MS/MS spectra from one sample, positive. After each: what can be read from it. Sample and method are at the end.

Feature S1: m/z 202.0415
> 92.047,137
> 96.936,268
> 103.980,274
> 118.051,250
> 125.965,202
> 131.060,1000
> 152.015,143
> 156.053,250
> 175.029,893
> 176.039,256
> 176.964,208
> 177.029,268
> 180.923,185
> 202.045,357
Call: Losses from the precursor: HCN to 175.029. Fragment formulas: 156.053 C9H6N3+, 131.060 C8H7N2+. [M+H]+ of C10H7N3S, probably Thiabendazole, c1ccc2[nH]c(-c3cscn3)nc2c1. Some main peaks are unassigned, so the spectrum may be mixed. Retention 2.0 min.

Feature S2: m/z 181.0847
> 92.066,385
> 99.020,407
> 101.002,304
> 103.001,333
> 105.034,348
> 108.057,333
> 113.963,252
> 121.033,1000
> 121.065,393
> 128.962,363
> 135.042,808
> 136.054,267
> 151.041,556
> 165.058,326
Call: Losses from the precursor: C2H6O to 135.042. Ion formula C10H13O3+; adduct and structure open. Possibly formed in the source. Some main peaks are unassigned, so the spectrum may be mixed. Retention 1.9 min.

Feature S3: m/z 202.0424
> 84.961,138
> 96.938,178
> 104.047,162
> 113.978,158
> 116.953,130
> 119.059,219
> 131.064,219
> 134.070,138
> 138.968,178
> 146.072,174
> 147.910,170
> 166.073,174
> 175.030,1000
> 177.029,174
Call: Losses from the precursor: HCN to 175.030. Main product ions: 175.030 C9H7N2S+, 104.047 C7H6N+. [M+H]+ of C10H7N3S, probably Thiabendazole, c1ccc2[nH]c(-c3cscn3)nc2c1. Retention 2.0 min.

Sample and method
Mass spectrometer: maXis
This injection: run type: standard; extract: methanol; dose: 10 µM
Title: NIH Pharmacologically Active Library
MassIVE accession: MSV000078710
